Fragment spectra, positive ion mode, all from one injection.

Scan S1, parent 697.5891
strong (>30%): 329.246 [C20H34NaO2+] 697.591 [C47H78NaO2+ precursor]
medium (5-30%): 369.352 [C27H45+]
weak (<5%): 147.117 [C11H15+] 161.133 [C12H17+] 311.295 [C20H39O2+]
Annotation?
Likely formula C47H78O2 ([M+Na]+, ion C47H78NaO2+). Confidence 0.95. Observed at 1721 s.

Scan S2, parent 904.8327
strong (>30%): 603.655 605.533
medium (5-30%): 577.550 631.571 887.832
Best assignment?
Ion formula probably C57H110NO6+. Observed at 1727 s.

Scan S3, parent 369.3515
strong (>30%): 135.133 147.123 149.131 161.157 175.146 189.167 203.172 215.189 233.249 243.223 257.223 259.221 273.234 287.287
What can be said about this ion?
Ion formula probably C27H45+. A better scan would help confirm this. Much of the strong signal is not assigned to this ion. Observed at 1758 s.

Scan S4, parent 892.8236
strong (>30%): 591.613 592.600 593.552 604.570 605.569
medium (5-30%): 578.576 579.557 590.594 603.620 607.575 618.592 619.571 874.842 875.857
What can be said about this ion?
Ion formula C56H108NO6+; adduct and structure open. The selected precursor is its M+2 isotope peak. Observed at 1707 s.

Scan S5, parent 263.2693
strong (>30%): 132.139 [C7H18NO+]
Annotation?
Ion formula probably C14H35N2O2+. Confidence 0.74. Observed at 1736 s.

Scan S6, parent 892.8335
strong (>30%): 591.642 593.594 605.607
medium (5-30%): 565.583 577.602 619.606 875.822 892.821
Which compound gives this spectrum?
Ion formula C56H110NO6+; adduct and structure open. A better scan would help confirm this. Observed at 1737 s.

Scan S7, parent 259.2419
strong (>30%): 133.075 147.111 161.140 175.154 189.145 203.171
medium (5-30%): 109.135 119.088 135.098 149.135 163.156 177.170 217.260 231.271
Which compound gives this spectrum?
Ion formula C19H31+; adduct and structure open. A better scan would help confirm this. Much of the strong signal is not assigned to this ion. Observed at 1716 s.

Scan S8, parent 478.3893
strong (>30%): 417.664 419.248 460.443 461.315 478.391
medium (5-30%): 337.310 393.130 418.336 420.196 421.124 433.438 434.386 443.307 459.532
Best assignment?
Ion formula probably C29H52NO4+. A better scan would help confirm this. Much of the strong signal is not assigned to this ion. Observed at 1744 s.

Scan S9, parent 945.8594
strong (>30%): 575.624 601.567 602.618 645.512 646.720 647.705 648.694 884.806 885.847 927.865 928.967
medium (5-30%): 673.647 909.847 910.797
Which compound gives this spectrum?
Ion formula probably C59H113N2O6+. Another ion of the same compound would help confirm this. Observed at 1726 s.

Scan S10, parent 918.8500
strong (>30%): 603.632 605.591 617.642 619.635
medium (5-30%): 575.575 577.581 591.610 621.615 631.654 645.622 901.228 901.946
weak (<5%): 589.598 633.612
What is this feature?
Ion formula probably C58H112NO6+. Observed at 1748 s.

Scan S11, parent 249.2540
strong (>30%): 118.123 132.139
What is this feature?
Low-mass fragments fit 132.139 C7H18NO+, 118.123 C6H16NO+. Observed at 1743 s.

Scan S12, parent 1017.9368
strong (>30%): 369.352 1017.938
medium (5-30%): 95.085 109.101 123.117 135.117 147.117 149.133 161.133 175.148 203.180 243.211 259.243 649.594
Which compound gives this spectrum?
Low-mass fragments fit 161.133 C12H17+, 149.133 C11H17+, 147.117 C11H15+, 135.117 C10H15+, 123.117 C9H15+, 109.101 C8H13+, 95.085 C7H11+. Observed at 1714 s.

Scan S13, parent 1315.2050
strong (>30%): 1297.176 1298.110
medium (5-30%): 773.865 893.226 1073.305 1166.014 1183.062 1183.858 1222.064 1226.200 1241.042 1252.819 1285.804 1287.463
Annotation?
Ion formula C90H156NO4+; adduct and structure open. Another ion of the same compound would help confirm this. Observed at 1719 s.

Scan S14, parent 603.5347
strong (>30%): 265.252 [C18H33O+]
medium (5-30%): 135.118 [C10H15+] 149.111 247.234 263.283 319.269 321.293 339.313 529.492
weak (<5%): 151.128 163.147 165.154 547.489
Best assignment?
Ion formula probably C39H71O4+. Confidence 0.90. Observed at 1728 s.

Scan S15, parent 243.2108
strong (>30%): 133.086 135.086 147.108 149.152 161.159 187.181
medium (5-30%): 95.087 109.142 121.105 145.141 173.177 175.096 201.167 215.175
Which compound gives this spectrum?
Ion formula C18H27+; adduct and structure open. A better scan would help confirm this. Much of the strong signal is not assigned to this ion. Observed at 1713 s.

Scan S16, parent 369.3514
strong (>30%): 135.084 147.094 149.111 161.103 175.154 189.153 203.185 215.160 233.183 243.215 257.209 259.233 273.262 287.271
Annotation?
Ion formula probably C27H45+. A better scan would help confirm this. Much of the strong signal is not assigned to this ion. Observed at 1721 s.

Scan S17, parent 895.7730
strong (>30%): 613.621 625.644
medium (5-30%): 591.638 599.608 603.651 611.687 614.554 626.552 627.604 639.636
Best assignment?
Ion formula C56H104NaO6+; adduct and structure open. A better scan would help confirm this. Observed at 1706 s.

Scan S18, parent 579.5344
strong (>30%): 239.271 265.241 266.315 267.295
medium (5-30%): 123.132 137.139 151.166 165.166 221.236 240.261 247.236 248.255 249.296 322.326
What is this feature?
Ion formula C37H71O4+; adduct and structure open. A better scan would help confirm this. Observed at 1728 s.

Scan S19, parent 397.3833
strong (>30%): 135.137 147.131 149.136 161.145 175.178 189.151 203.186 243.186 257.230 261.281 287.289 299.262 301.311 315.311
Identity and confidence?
Ion formula probably C29H49+. A better scan would help confirm this. Much of the strong signal is not assigned to this ion. Observed at 1743 s.

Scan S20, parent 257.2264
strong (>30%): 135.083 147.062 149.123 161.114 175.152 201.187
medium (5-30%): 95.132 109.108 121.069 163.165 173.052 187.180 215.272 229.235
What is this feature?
Ion formula C19H29+; adduct and structure open. A better scan would help confirm this. Much of the strong signal is not assigned to this ion. Observed at 1713 s.

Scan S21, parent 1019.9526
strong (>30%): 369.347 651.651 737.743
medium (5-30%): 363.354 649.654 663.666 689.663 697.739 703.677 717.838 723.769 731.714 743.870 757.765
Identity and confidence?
Ion formula probably C72H123O2+. A better scan would help confirm this. Much of the strong signal is not assigned to this ion. Observed at 1756 s.

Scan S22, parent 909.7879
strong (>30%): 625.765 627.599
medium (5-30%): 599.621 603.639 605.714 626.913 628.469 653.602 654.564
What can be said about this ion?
Ion formula C57H106NaO6+; adduct and structure open. A better scan would help confirm this. Observed at 1722 s.

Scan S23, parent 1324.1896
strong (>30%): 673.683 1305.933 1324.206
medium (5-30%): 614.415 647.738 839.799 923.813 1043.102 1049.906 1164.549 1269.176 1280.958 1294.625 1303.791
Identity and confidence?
Ion formula probably C90H156NaO4+. Another ion of the same compound would help confirm this. Observed at 1758 s.

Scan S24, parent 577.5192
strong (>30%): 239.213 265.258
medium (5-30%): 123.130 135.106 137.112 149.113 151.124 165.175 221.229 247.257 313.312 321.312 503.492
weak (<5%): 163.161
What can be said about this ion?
Ion formula C37H69O4+; adduct and structure open. A better scan would help confirm this. Observed at 1727 s.

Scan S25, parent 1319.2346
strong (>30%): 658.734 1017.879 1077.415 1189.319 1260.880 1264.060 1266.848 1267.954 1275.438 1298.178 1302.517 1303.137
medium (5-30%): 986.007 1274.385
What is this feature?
Ion formula probably C90H160NO4+. Another ion of the same compound would help confirm this. Much of the strong signal is not assigned to this ion. Observed at 1755 s.

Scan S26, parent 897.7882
strong (>30%): 897.790 [C56H106NaO6+ precursor]
medium (5-30%): 591.537 [C38H71O4+] 593.552 [C38H73O4+] 605.552 [C39H73O4+] 613.518 [C38H70NaO4+] 615.534 627.534 [C39H72NaO4+]
weak (<5%): 592.540 594.556 606.556 614.522 619.568 [C40H75O4+] 628.538 641.549 [C40H74NaO4+]
Annotation?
Likely formula C56H106O6 ([M+Na]+, ion C56H106NaO6+). Confidence 0.82. Observed at 1750 s.

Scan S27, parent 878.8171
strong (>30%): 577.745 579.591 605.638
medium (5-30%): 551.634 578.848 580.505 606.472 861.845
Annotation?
Ion formula probably C55H108NO6+. A better scan would help confirm this. Observed at 1721 s.

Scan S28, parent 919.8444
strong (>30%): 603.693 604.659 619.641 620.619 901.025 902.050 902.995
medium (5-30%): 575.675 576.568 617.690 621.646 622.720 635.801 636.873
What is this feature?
Ion formula probably C57H111N2O6+. Another ion of the same compound would help confirm this. Observed at 1726 s.

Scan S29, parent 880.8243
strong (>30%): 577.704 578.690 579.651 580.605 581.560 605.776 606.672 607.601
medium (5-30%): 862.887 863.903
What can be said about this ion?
Ion formula probably C55H108NO6+. The selected precursor is its M+2 isotope peak. Observed at 1724 s.

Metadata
MS platform: LTQ Velos ETD
Run type: pooled QC
Method: LC-MS/MS lipidomics positive mode
Data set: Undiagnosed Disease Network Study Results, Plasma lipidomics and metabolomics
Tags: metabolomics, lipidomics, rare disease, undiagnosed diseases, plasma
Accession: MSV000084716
